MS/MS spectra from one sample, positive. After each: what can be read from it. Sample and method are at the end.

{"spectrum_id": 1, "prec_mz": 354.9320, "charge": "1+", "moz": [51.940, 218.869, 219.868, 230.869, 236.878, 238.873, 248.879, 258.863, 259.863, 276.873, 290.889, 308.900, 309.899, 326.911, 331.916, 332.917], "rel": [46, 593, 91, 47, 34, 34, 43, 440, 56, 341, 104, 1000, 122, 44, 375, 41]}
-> Reads as inorganic or metal-containing ion. Estimated probability 0.80. tR 711 s.

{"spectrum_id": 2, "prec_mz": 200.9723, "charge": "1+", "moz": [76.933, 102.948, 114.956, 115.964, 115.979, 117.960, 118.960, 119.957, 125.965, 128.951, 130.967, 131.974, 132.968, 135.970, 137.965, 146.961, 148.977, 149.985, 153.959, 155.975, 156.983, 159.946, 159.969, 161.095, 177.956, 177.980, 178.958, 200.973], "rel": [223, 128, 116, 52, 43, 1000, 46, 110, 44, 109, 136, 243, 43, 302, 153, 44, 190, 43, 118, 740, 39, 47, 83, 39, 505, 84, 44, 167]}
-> Reads as inorganic or metal-containing ion. Estimated probability 0.80. tR 711 s.

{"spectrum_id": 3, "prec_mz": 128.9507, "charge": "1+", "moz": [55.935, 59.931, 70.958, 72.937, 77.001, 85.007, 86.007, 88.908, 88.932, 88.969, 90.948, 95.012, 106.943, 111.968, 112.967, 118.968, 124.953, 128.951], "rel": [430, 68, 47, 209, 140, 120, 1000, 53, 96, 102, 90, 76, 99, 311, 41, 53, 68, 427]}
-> Reads as inorganic or metal-containing ion. Estimated probability 0.80. tR 711 s.

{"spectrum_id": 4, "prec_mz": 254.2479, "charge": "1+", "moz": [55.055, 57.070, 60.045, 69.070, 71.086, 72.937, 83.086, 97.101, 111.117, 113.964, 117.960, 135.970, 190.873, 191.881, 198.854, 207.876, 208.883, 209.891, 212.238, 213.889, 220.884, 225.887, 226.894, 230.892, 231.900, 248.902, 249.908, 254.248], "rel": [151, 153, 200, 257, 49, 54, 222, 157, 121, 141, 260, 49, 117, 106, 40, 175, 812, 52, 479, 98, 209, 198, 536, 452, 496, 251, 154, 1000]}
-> Best ion formula, uncertain: C16H32NO+. Some main peaks are unassigned, so the spectrum may be mixed. tR 712 s.

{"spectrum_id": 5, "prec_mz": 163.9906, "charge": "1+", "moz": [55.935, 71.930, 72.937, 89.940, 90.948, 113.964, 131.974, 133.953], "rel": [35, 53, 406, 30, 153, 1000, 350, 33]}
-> Reads as inorganic or metal-containing ion. Estimated probability 0.80. tR 712 s.

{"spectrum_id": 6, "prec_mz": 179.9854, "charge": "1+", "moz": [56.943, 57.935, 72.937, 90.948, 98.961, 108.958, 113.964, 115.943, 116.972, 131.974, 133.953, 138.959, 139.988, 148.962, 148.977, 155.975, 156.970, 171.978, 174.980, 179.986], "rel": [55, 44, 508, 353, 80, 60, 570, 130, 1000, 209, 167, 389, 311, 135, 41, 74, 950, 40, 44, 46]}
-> Probably not a sample metabolite as such: iron adduct ion, FeC5H6N3O+. Estimated probability 0.97. tR 713 s.

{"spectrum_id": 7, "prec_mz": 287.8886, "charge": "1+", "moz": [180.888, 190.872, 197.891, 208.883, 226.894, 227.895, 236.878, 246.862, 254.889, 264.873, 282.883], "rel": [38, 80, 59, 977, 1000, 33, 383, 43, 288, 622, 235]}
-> Reads as inorganic or metal-containing ion. Estimated probability 0.80. tR 713 s.

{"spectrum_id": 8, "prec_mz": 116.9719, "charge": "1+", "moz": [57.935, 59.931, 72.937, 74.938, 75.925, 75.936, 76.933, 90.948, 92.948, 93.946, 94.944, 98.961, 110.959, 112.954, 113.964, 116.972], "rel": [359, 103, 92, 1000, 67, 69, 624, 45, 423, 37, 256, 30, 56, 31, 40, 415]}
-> Reads as inorganic or metal-containing ion. Estimated probability 0.80. tR 713 s.

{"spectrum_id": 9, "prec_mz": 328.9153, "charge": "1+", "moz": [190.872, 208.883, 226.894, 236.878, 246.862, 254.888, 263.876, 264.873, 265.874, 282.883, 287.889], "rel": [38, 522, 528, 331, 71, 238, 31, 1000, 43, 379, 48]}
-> Reads as inorganic or metal-containing ion. Estimated probability 0.80. tR 714 s.

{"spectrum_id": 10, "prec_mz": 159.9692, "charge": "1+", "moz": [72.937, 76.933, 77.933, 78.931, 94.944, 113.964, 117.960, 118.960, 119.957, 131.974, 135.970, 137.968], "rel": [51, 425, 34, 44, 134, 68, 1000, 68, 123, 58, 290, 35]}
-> Reads as inorganic or metal-containing ion. Estimated probability 0.80. tR 714 s.

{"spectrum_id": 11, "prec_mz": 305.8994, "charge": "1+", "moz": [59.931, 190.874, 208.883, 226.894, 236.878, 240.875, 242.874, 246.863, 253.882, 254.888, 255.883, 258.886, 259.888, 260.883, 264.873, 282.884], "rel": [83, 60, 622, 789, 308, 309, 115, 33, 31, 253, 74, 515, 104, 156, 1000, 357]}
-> Reads as inorganic or metal-containing ion. Estimated probability 0.80. tR 714 s.

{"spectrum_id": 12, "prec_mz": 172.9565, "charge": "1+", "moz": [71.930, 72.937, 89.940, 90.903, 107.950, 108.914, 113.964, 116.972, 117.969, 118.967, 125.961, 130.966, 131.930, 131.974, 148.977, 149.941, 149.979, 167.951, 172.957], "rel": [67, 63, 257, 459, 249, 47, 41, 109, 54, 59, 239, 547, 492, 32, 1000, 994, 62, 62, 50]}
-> Reads as inorganic or metal-containing ion. Estimated probability 0.80. tR 714 s.

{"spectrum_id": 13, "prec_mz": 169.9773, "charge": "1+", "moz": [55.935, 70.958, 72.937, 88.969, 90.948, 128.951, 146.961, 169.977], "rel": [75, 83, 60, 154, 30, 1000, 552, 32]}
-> Reads as inorganic or metal-containing ion. Estimated probability 0.80. tR 715 s.

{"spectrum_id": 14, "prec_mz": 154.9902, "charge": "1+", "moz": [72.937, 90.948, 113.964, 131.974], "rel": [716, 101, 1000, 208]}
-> Reads as inorganic or metal-containing ion. Estimated probability 0.80. tR 715 s.

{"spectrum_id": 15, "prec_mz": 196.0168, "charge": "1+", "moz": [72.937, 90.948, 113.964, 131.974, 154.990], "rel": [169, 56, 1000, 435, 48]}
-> Reads as inorganic or metal-containing ion. Estimated probability 0.80. tR 716 s.

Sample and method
Mass spectrometer: Q Exactive
Sample metadata: method: C18 reversed-phase UHPLC, Q Exactive, LC-MS/MS; run type: standard; material: Sigma chemical standard mixture
Data set: ONR - Primary - Standards
MassIVE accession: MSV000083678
